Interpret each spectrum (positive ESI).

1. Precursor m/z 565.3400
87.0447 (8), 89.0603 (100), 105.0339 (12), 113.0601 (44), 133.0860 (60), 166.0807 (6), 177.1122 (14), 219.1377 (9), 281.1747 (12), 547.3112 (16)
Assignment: Fragments with one fitting formula: 113.0601 C6H9O2+, 89.0603 C4H9O2+, 87.0447 C4H7O2+. Commonly read as 89.0603 (polyethylene glycol unit), though other structures fit. No confident formula. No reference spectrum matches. RT 684 s.

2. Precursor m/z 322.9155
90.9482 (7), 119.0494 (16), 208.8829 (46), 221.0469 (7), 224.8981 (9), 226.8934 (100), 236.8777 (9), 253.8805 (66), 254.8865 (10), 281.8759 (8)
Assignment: Likely inorganic or metal-containing ion. Confidence 0.80. RT 684 s.

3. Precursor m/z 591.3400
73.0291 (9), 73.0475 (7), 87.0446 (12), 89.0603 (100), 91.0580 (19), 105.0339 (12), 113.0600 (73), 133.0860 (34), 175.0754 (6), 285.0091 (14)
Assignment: Fragments with one fitting formula: 113.0600 C6H9O2+, 89.0603 C4H9O2+, 87.0446 C4H7O2+, 73.0291 C3H5O2+. Commonly read as 89.0603 (polyethylene glycol unit), though other structures fit. No confident formula. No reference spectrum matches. RT 684 s.

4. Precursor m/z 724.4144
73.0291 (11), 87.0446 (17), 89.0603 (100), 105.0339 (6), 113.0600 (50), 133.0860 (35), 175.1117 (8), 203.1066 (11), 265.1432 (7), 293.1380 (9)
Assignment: Fragments with one fitting formula: 113.0600 C6H9O2+, 89.0603 C4H9O2+, 87.0446 C4H7O2+, 73.0291 C3H5O2+. Commonly read as 89.0603 (polyethylene glycol unit), though other structures fit. No confident formula. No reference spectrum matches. RT 685 s.

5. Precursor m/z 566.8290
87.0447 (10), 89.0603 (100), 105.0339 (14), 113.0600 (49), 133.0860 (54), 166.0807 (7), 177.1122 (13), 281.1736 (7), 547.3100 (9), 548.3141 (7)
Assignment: Fragments with one fitting formula: 113.0600 C6H9O2+, 89.0603 C4H9O2+, 87.0447 C4H7O2+. Commonly read as 89.0603 (polyethylene glycol unit), though other structures fit. No confident formula. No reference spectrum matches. RT 685 s.

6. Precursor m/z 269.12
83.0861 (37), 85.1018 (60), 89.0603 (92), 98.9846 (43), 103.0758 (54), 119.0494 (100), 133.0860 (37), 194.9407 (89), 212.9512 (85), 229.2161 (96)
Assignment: Fragments with one fitting formula: 103.0758 C5H11O2+, 89.0603 C4H9O2+, 85.1018 C6H13+, 83.0861 C6H11+. Commonly read as 89.0603 (polyethylene glycol unit), though other structures fit. No confident formula. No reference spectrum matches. RT 685 s.

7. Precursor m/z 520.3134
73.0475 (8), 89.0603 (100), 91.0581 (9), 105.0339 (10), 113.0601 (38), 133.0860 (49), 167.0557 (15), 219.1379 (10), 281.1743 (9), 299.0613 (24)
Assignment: Fragments with one fitting formula: 113.0601 C6H9O2+, 89.0603 C4H9O2+. Commonly read as 89.0603 (polyethylene glycol unit), though other structures fit. No confident formula. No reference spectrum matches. RT 686 s.

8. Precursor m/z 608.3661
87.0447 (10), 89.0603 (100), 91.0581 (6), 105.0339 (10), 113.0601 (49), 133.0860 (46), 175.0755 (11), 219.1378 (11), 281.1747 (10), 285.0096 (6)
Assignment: Fragments with one fitting formula: 113.0601 C6H9O2+, 89.0603 C4H9O2+, 87.0447 C4H7O2+. Commonly read as 89.0603 (polyethylene glycol unit), though other structures fit. No confident formula. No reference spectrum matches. RT 686 s.

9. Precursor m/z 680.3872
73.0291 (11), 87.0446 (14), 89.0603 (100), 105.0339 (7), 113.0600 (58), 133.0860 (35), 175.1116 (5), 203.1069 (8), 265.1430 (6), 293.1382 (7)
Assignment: Fragments with one fitting formula: 113.0600 C6H9O2+, 89.0603 C4H9O2+, 87.0446 C4H7O2+, 73.0291 C3H5O2+. Commonly read as 89.0603 (polyethylene glycol unit), though other structures fit. No confident formula. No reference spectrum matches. RT 686 s.

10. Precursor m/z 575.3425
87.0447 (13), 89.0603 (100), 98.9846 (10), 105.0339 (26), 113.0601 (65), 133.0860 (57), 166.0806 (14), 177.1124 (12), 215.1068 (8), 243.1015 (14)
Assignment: Fragments with one fitting formula: 113.0601 C6H9O2+, 89.0603 C4H9O2+, 87.0447 C4H7O2+. Commonly read as 89.0603 (polyethylene glycol unit), though other structures fit. No confident formula. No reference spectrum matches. RT 686 s.

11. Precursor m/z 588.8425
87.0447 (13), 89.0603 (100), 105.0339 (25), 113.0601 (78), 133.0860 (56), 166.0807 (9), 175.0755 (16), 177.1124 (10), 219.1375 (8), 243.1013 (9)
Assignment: Fragments with one fitting formula: 113.0601 C6H9O2+, 89.0603 C4H9O2+, 87.0447 C4H7O2+. Commonly read as 89.0603 (polyethylene glycol unit), though other structures fit. No confident formula. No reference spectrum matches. RT 686 s.

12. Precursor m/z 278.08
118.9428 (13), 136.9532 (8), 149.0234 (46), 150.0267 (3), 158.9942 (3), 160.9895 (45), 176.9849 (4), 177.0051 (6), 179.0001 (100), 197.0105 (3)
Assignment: Likely metal adduct ion. Confidence 0.59. RT 687 s.

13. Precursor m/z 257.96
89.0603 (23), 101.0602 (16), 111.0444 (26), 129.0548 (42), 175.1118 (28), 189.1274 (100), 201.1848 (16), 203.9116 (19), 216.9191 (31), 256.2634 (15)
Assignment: No confident formula. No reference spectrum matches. RT 687 s.

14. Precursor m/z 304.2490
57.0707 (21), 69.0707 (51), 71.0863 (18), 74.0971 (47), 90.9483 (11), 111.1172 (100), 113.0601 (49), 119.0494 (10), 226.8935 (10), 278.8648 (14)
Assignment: Fragments with one fitting formula: 111.1172 C8H15+, 74.0971 C4H12N+, 71.0863 C5H11+, 69.0707 C5H9+. No confident formula. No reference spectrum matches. RT 688 s.

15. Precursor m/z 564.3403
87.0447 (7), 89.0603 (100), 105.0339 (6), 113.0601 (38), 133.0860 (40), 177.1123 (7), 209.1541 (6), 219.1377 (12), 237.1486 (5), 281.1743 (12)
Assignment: Fragments with one fitting formula: 113.0601 C6H9O2+, 89.0603 C4H9O2+, 87.0447 C4H7O2+. Commonly read as 89.0603 (polyethylene glycol unit), though other structures fit. No confident formula. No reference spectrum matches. RT 688 s.

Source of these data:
Source: Theonella swinhoei
Mass spectrometer: Q Exactive
Preparation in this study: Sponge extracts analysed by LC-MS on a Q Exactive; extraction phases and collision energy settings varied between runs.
Project: Theonella swinhoei (white chemotype)
Accession: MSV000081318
